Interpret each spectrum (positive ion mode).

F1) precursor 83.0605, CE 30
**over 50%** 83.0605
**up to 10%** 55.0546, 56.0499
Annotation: Mass differences fit HCN to 56.0499. C4H7N2+; most likely C4H6N2 as [M+H]+. No structure assigned. (p = 0.93). Elutes at 4.9 min.
Structure candidates for C4H6N2 [M+H]+, most likely first: Fomepizole, Cc1cn[nH]c1 (0.09); 4-methylimidazole, Cc1cnc[nH]1 (0.05); N-methylpyrazole, Cn1cccn1 (0.04); 5-methyl-1H-pyrazole, Cc1ccn[nH]1 (0.03); 1-Methylimidazole, Cn1ccnc1 (0.03); other (0.76)

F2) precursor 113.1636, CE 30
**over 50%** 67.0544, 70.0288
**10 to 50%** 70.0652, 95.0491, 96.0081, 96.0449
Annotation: Formula: undetermined. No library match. Elutes at 4.8 min.

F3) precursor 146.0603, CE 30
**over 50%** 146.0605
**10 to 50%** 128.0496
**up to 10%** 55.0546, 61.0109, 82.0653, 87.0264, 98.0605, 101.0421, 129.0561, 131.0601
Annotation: Mass differences fit H2O to 128.0496. Ion formula C9H8NO+; adduct and structure open. Possibly formed in the source. The spectrum may be mixed. Elutes at 4.8 min.

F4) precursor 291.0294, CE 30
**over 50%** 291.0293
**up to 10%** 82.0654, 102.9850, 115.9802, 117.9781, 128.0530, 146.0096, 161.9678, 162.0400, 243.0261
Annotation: Mass differences fit CH4S to 243.0261. Low-mass fragments fit 82.0654 C5H8N+. Formula: undetermined. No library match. Elutes at 4.9 min.

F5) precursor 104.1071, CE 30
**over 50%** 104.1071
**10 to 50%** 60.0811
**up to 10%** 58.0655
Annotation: [M]+ of C5H14NO: Choline, C[N+](C)(C)CCO. Likely class: Organonitrogen compounds. (p = 0.93). Elutes at 4.8 min.
Structure candidates for C5H14NO [M]+, most likely first: Choline, C[N+](C)(C)CCO (0.93); other (0.07)

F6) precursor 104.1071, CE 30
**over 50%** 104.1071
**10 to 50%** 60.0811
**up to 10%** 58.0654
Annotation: Peaks explained: 60.0811 C3H10N+, 58.0654 C3H8N+. [M]+ of C5H14NO: Choline, C[N+](C)(C)CCO. (p = 0.93). Elutes at 5.0 min.
Structure candidates for C5H14NO [M]+, most likely first: Choline, C[N+](C)(C)CCO (0.93); other (0.07)

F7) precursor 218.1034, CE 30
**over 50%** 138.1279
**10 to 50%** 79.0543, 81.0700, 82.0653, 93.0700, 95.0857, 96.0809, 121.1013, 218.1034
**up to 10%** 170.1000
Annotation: Fragment formulas: 138.1279 C9H16N+, 121.1013 C9H13+, 96.0809 C6H10N+, 93.0700 C7H9+, 82.0653 C5H8N+, 79.0543 C6H7+. C10H20NS2+; most likely C10H19NS2 as [M+H]+. No structure assigned. (p = 0.86). Elutes at 4.8 min.

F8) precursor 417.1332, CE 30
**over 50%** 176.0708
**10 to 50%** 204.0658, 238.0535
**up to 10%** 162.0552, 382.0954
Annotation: Formula: undetermined. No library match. Elutes at 4.8 min.

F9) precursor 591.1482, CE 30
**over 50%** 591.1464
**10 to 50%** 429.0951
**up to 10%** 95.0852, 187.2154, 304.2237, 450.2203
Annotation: Mass differences fit C6H10O5 to 429.0951. Ion formula probably C29H28NaO12+. This scan alone may not settle the call. (p = 0.80). Elutes at 4.9 min.

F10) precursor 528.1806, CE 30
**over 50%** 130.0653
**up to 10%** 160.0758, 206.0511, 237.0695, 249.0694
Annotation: Ion formula probably C26H30N3O7S+. (p = 0.51). Elutes at 4.9 min.

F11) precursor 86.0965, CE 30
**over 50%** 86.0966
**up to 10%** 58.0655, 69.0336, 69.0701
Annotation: Mass differences fit NH3 to 69.0701, C2H4 to 58.0655. C5H12N+; most likely C5H11N as [M+H]+. No structure assigned. (p = 0.90). Elutes at 4.9 min.
Structure candidates for C5H11N [M+H]+, most likely first: Piperidine, C1CCNCC1 (0.20); 3-methylbutan-1-imine, CC(C)CC=N (0.10); 2-methylbutan-1-imine, CCC(C)C=N (0.04); other (0.66)

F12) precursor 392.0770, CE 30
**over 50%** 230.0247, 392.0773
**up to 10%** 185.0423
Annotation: Mass differences fit C6H10O5 to 230.0247. C16H19NNaO7S+; most likely C16H19NO7S as [M+Na]+. No structure assigned. Another ion of the same compound would help confirm this. (p = 0.89). Elutes at 4.9 min.

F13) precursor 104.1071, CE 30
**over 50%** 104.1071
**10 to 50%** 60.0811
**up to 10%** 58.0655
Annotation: Main product ions: 60.0811 C3H10N+, 58.0655 C3H8N+. [M]+ of C5H14NO: Choline, C[N+](C)(C)CCO. (p = 0.93). Elutes at 4.8 min.
Structure candidates for C5H14NO [M]+, most likely first: Choline, C[N+](C)(C)CCO (0.93); other (0.07)

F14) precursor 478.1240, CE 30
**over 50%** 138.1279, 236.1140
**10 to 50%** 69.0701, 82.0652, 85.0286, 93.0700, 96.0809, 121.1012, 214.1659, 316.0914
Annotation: [M+H]+ of C16H31NO9S3; best candidate, uncertain: (Methylsulfanyl)octyl glucosinolate, CSCCCCCCCCC(=NOS(=O)(=O)O)SC1OC(CO)C(O)C(O)C1O. Likely class: Organooxygen compounds. (p = 0.53). Elutes at 4.8 min.
Structure candidates for C16H31NO9S3 [M+H]+, most likely first: (Methylsulfanyl)octyl glucosinolate, CSCCCCCCCCC(=NOS(=O)(=O)O)SC1OC(CO)C(O)C(O)C1O (0.53); other (0.47)

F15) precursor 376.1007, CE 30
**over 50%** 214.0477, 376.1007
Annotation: Mass differences fit C6H10O5 to 214.0477. C16H19NNaO8+; most likely C16H19NO8 as [M+Na]+. No structure assigned. (p = 0.78). Elutes at 4.9 min.
Structure candidates for C16H19NO8 [M+Na]+, most likely first: 2-oxindole-3-acetyl-glucose, O=C(CC1C(=O)Nc2ccccc21)OC1OC(CO)C(O)C(O)C1O (0.25); other (0.75)

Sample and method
Organism: Arabidopsis thaliana
MS platform: Thermo Q Exactive HF hybrid Orbitrap
Method: HILIC amide, positive mode
Material: plant tissue
Study: Arabidopsis Nit1 knockout metabolomics
Repository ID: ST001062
